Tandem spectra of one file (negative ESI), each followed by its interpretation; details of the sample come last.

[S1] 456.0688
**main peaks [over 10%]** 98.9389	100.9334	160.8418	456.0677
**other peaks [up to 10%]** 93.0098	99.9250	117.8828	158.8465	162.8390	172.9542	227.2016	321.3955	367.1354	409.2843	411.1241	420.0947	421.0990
Reads as inorganic or metal-containing ion. Retention 6.0 min. CE 30.

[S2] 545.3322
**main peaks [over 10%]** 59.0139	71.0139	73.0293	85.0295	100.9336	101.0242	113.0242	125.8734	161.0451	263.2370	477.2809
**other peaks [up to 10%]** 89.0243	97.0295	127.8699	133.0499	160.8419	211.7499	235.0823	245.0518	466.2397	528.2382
C28H49O10-; most likely C27H48O8 as [M+HCOO]-. No structure assigned. Retention 6.1 min. CE 30.
Peak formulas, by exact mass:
- 59.0139 C2H3O2-
- 71.0139 C3H3O2-
- 73.0293 C3H5O2-
- 85.0295 C4H5O2-
- 89.0243 C3H5O3-
- 97.0295 C5H5O2-
- 101.0242 C4H5O3-
- 113.0242 C5H5O3-
- 133.0499 C5H9O4-
- 161.0451 C6H9O5-
- 235.0823 C9H15O7-
- 263.2370 C18H31O-

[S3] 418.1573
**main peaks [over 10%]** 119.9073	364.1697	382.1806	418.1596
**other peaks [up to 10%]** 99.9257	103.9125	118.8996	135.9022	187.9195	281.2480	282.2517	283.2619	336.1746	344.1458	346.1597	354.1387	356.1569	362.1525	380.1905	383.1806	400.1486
Neutral losses: HCl to 382.1806. Ranked ion formulas (unconfirmed): C26H25ClNO2- (score 0.70, explains 40%). The first would be C26H26ClNO2 as [M-H]-. Assuming C26H25ClNO2-: fragment formulas: 382.1806 C26H24NO2-, 364.1697 C26H22NO-. Retention 6.1 min. CE 30.

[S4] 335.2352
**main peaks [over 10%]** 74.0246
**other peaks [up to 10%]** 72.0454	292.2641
Best ion formula, uncertain: C18H36ClO3-. This ion alone may not settle the call. Some main peaks are unassigned, so the spectrum may be mixed. Retention 6.1 min. CE 30.

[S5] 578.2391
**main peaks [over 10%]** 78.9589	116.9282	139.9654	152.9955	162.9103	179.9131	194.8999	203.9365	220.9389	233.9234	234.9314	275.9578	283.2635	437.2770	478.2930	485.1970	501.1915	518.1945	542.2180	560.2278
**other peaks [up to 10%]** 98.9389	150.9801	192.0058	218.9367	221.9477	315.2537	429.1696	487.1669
Neutral losses: H2O to 560.2278, 2 H2O to 542.2180. Retention 6.2 min. CE 30.

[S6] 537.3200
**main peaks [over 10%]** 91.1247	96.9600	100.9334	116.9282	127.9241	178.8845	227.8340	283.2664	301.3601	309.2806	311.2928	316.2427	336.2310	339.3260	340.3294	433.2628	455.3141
Best ion formula, uncertain: C31H44F3O4-. This ion alone may not settle the call. Retention 6.5 min. CE 30.

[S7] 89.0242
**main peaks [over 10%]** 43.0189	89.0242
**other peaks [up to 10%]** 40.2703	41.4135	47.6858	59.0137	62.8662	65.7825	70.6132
The ion is C3H5O3-. Possibly formed in the source. Retention 6.6 min. CE 30.
Peak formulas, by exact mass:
- 43.0189 C2H3O-
- 59.0137 C2H3O2-
- 89.0242 C3H5O3- (precursor)

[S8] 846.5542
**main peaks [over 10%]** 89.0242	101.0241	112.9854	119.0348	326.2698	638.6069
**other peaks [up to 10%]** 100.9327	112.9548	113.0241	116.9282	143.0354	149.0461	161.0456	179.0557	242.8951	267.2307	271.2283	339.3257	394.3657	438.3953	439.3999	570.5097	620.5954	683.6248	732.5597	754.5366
Best ion formula, uncertain: C42H81NNaO14-. This ion alone may not settle the call. Retention 6.7 min. CE 30.
Peak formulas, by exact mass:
- 89.0242 C3H5O3-
- 101.0241 C4H5O3-
- 112.9854 C2H2NaO4-
- 113.0241 C5H5O3-
- 119.0348 C4H7O4-
- 179.0557 C6H11O6-
- 326.2698 C19H36NO3-
- 394.3657 C23H49NNaO2-

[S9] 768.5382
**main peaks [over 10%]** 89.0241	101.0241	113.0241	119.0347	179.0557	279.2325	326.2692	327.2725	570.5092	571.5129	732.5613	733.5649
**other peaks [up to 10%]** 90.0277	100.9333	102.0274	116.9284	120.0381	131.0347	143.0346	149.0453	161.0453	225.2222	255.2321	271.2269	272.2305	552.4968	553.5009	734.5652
C40H79ClNO10-; most likely C40H79NO10 as [M+Cl]-. No structure assigned. Retention 6.8 min. CE 30.
Peak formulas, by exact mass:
- 89.0241 C3H5O3-
- 101.0241 C4H5O3-
- 113.0241 C5H5O3-
- 119.0347 C4H7O4-
- 131.0347 C5H7O4-
- 143.0346 C6H7O4-
- 149.0453 C5H9O5-
- 161.0453 C6H9O5-
- 179.0557 C6H11O6-
- 271.2269 C16H31O3-
- 279.2325 C18H31O2-
- 326.2692 C19H36NO3-
- 570.5092 C34H68NO5-
- 732.5613 C40H78NO10-

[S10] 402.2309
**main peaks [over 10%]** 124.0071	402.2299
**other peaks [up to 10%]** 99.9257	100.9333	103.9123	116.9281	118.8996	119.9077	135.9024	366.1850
Best ion formula, uncertain: C20H36NO5S-. Likely class: Fatty Acyls. Retention 6.8 min. CE 30.
Peak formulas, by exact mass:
- 124.0071 C2H6NO3S-
- 402.2299 C20H36NO5S- (precursor)

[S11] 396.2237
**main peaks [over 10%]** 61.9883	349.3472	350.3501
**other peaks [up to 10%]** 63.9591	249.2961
Ranked ion formulas (unconfirmed): C17H34NO9- (score 0.30, explains 44%). Retention 6.9 min. CE 30.

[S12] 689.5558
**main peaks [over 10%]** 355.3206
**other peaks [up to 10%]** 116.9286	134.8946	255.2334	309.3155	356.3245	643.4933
Ranked ion formulas (unconfirmed): C39H77O9- (score 0.84, explains 57%). Retention 6.9 min. CE 30.

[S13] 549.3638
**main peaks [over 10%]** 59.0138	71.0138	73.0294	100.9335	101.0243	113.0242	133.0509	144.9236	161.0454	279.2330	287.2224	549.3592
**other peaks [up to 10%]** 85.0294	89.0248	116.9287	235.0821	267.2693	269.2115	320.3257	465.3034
A weak lead: MGMG O-18:1, C27H52O8, [M+HCOO]-. Retention 7.0 min. CE 30.
Peak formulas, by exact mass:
- 59.0138 C2H3O2-
- 71.0138 C3H3O2-
- 73.0294 C3H5O2-
- 85.0294 C4H5O2-
- 89.0248 C3H5O3-
- 101.0243 C4H5O3-
- 113.0242 C5H5O3-
- 133.0509 C5H9O4-
- 161.0454 C6H9O5-
- 235.0821 C9H15O7-
- 267.2693 C18H35O-
- 269.2115 C16H29O3-
- 279.2330 C18H31O2-
- 287.2224 C16H31O4-
- 549.3592 C28H53O10- (precursor)

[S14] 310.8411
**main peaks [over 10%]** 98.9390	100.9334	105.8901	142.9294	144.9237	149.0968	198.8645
Reads as inorganic or metal-containing ion. Retention 7.1 min. CE 30.

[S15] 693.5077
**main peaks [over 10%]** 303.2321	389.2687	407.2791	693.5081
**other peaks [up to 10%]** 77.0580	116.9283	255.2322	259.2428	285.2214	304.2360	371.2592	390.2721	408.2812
Best ion formula, uncertain: C44H69O6-. Retention 7.1 min. CE 30.
Peak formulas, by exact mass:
- 285.2214 C20H29O-
- 303.2321 C20H31O2-
- 389.2687 C24H37O4-
- 407.2791 C24H39O5-
- 693.5081 C44H69O6- (precursor)

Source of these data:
Sample origin: Mus musculus
Instrument: Thermo Orbitrap Exploris 120
Study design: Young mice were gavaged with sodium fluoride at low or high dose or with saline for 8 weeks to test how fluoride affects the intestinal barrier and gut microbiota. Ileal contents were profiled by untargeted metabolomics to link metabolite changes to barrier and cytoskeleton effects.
Preparation in this study: Ileal contents extracted with 80% methanol-water by vortex and ultrasonication at low temperature; ACQUITY UPLC HSS T3 column; Thermo Orbitrap Exploris 120, DDA, positive and negative HESI modes; QC injected periodically.
Run details: dose: 12 mg/kg; extract: 80% methanol-water; time: 8 weeks; treatment: sodium fluoride (gavage); strain: C57BL/6J; material: ileal contents
Dataset: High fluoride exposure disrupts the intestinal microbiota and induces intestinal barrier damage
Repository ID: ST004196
